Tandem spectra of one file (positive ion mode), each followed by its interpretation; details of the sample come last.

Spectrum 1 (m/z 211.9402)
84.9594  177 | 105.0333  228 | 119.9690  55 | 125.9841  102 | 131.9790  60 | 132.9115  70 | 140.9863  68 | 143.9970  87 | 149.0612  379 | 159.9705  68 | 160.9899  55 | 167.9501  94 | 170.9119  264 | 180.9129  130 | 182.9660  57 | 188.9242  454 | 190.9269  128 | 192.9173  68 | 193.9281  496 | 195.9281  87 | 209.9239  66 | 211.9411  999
Likely inorganic or metal-containing ion. Confidence 0.65. RT 668 s.

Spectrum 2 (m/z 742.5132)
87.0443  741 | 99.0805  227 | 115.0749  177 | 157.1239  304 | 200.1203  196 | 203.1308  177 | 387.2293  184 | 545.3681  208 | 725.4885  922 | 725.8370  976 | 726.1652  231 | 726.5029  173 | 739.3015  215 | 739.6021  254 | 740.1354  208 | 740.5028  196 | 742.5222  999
Small ions: 115.0749 C6H11O2+, 99.0805 C6H11O+, 87.0443 C4H7O2+. RT 656 s.

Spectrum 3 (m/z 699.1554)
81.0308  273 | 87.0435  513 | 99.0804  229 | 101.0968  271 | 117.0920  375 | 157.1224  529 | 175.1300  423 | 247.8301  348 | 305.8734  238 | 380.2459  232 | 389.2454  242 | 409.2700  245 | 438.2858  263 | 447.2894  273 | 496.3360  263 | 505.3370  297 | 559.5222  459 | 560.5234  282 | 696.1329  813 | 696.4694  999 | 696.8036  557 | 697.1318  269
Small ions: 157.1224 C9H17O2+, 99.0804 C6H11O+, 87.0435 C4H7O2+. RT 628 s.

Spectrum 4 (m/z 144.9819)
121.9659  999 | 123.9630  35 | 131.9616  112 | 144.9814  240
Likely inorganic or metal-containing ion. Confidence 0.80. RT 661 s.

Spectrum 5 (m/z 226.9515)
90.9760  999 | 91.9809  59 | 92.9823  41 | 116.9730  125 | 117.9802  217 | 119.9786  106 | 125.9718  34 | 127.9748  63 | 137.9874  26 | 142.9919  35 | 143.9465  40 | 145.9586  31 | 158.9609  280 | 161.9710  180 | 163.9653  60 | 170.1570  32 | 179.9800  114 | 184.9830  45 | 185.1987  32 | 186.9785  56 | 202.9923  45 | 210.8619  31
Likely inorganic or metal-containing ion. Confidence 0.80. RT 663 s.

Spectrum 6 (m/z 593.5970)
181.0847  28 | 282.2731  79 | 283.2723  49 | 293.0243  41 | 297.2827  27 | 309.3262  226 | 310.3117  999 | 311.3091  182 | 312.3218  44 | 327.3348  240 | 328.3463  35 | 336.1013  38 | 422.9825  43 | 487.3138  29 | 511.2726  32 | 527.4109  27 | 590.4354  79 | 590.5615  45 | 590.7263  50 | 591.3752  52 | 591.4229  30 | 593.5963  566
Composition C38H77N2O2+; not identified further. A better scan would help confirm this. RT 652 s.

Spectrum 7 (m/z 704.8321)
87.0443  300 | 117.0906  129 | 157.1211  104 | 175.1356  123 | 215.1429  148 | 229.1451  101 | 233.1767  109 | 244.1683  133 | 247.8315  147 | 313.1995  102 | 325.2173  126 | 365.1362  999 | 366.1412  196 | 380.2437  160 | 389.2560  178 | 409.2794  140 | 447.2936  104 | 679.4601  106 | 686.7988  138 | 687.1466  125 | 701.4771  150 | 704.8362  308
Small ions: 117.0906 C6H13O2+, 87.0443 C4H7O2+. RT 625 s.

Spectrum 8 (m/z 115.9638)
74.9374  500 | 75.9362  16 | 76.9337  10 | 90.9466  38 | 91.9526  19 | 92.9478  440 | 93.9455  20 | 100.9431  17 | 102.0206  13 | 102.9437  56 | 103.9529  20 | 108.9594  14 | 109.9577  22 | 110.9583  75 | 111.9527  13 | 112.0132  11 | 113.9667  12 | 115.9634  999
Likely inorganic or metal-containing ion. Confidence 0.80. RT 665 s.

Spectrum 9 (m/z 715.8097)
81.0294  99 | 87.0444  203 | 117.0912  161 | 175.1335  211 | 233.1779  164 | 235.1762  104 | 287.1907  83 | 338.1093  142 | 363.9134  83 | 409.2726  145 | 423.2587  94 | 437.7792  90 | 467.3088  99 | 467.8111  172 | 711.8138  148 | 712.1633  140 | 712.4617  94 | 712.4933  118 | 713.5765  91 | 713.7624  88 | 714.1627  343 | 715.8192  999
Small ions: 117.0912 C6H13O2+, 87.0444 C4H7O2+. RT 642 s.

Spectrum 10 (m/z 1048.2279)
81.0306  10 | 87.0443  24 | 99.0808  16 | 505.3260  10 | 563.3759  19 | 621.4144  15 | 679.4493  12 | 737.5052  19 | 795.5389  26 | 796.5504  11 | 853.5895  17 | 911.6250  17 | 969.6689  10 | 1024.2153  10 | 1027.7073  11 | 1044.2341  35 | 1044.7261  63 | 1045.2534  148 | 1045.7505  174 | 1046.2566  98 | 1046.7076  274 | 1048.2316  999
Small ions: 99.0808 C6H11O+, 87.0443 C4H7O2+. RT 631 s.

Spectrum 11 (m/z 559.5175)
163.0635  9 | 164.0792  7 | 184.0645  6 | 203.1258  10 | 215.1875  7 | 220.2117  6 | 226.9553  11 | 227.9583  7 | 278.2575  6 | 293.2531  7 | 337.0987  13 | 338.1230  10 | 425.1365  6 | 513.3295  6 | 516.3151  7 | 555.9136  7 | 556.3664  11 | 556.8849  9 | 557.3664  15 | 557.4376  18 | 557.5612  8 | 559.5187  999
Composition C34H68N2NaO2+; not identified further. This ion alone may not settle the call. RT 625 s.

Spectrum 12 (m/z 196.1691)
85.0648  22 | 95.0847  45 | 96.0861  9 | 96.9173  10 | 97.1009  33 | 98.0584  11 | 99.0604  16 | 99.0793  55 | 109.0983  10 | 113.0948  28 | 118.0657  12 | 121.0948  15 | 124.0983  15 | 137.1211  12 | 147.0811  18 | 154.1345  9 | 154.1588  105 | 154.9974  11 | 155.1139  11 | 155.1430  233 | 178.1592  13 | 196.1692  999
Composition C12H22NO+; not identified further. A better scan would help confirm this. Confidence 0.95. RT 661 s.
Peak formulas, by exact mass: 196.1692 C12H22NO+ (precursor); 178.1592 C12H20N+ (H2O lost); 155.1430 C10H19O+ (C2H3N lost); 154.1588 C10H20N+ (C2H2O lost); 97.1009 C7H13+ (C5H9NO lost); 95.0847 C7H11+; 85.0648 C5H9O+

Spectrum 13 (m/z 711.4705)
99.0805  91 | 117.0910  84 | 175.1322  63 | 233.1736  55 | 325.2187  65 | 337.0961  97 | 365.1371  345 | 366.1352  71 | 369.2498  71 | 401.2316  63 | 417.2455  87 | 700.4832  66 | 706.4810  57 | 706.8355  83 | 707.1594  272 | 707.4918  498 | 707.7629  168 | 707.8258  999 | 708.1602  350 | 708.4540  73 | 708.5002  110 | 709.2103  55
Small ions: 117.0910 C6H13O2+, 99.0805 C6H11O+. RT 637 s.

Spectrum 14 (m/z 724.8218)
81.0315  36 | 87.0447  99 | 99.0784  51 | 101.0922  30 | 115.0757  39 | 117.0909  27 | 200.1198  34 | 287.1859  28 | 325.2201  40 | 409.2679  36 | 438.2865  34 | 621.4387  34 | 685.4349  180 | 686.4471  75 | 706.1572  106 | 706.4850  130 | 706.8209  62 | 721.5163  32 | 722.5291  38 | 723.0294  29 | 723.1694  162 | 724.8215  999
Small ions: 117.0909 C6H13O2+, 115.0757 C6H11O2+. RT 643 s.

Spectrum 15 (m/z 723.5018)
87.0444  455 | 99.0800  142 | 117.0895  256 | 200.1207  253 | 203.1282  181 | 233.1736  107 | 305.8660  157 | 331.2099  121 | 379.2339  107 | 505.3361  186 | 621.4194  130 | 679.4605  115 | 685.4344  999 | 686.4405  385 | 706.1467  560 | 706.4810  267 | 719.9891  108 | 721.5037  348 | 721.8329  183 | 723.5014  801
Small ions: 99.0800 C6H11O+, 87.0444 C4H7O2+. RT 641 s.

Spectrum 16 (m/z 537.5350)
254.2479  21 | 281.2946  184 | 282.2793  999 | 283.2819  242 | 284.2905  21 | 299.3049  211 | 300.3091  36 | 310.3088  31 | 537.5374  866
[M+H]+ of C34H68N2O2; a weak lead is N-[2-(hexadecanoylamino)ethyl]hexadecanamide, CCCCCCCCCCCCCCCC(=O)NCCNC(=O)CCCCCCCCCCCCCCC or something close to it. Class: Fatty Acyls. Confidence 0.68. RT 627 s.
Ranked candidates for C34H68N2O2 [M+H]+: N-[2-(hexadecanoylamino)ethyl]hexadecanamide, CCCCCCCCCCCCCCCC(=O)NCCNC(=O)CCCCCCCCCCCCCCC 0.68; none of these 0.32
Peak formulas, by exact mass: 537.5374 C34H69N2O2+ (precursor); 299.3049 C18H39N2O+; 282.2793 C18H36NO+; 281.2946 C18H37N2+

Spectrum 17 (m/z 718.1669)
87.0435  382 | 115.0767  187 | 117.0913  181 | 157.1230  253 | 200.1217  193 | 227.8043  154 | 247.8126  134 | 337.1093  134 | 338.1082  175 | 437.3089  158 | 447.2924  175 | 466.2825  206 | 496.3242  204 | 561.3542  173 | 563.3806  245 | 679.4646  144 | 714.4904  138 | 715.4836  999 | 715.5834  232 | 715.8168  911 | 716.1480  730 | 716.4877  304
Small ions: 117.0913 C6H13O2+, 87.0435 C4H7O2+. RT 644 s.

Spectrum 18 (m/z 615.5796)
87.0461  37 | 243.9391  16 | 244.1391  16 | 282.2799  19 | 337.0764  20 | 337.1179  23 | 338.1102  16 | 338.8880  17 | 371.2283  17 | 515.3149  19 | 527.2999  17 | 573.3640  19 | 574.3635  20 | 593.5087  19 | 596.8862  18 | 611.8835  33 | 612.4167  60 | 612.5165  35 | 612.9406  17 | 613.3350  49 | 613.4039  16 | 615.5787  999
Best ion formula, uncertain: C38H76N2NaO2+. This ion alone may not settle the call. RT 648 s.

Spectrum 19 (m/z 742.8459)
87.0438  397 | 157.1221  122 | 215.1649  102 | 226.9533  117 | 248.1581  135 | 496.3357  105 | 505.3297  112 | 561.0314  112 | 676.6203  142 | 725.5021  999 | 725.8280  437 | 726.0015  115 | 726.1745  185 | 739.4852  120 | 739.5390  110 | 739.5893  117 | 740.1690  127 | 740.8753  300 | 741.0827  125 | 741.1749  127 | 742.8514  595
Small ions: 157.1221 C9H17O2+, 87.0438 C4H7O2+. RT 655 s.

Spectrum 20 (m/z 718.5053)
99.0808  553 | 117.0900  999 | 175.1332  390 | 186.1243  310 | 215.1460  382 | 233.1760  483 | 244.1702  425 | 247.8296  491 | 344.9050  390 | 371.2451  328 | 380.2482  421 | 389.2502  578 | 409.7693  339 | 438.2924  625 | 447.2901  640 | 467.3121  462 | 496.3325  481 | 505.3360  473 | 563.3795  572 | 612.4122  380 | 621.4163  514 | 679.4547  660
Small ions: 99.0808 C6H11O+. RT 650 s.

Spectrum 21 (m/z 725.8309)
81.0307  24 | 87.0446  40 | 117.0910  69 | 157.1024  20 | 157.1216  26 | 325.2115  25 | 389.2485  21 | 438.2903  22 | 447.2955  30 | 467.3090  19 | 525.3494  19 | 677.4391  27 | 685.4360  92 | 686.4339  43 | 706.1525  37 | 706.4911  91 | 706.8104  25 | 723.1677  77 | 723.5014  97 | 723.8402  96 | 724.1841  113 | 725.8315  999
Small ions: 117.0910 C6H13O2+, 87.0446 C4H7O2+. RT 645 s.

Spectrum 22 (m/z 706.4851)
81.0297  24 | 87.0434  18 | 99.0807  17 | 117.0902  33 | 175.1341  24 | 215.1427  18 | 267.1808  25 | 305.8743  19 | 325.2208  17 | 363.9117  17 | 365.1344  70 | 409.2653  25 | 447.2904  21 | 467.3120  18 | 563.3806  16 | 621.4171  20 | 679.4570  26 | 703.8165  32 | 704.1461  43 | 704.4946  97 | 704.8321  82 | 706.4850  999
Small ions: 99.0807 C6H11O+, 87.0434 C4H7O2+. RT 628 s.

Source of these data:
Sample origin: Homo sapiens
Instrument: maXis
This injection: material: feces
Dataset: Danone fermentation study
MassIVE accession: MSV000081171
